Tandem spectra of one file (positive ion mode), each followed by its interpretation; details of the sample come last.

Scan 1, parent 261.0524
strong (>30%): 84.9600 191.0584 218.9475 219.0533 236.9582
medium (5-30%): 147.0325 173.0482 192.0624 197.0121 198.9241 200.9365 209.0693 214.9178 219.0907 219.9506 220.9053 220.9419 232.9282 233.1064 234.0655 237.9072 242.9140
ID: Likely iron adduct ion: FeC8H17N2O4+. RT = 1.2 min

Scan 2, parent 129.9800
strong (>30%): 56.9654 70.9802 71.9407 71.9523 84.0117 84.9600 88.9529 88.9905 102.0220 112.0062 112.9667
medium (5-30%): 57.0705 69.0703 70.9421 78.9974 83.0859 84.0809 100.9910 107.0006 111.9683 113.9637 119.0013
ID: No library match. No confident formula. Mass differences fit CH3NO to 84.9600. RT = 1.2 min

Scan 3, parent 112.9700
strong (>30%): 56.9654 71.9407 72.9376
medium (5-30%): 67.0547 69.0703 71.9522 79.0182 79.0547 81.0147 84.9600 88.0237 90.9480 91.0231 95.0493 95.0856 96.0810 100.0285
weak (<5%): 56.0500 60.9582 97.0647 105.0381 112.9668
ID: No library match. No confident formula. RT = 1.2 min

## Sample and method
Listed for the study as a whole: Bacteria, Fungi
MS platform: Q Exactive Plus
Run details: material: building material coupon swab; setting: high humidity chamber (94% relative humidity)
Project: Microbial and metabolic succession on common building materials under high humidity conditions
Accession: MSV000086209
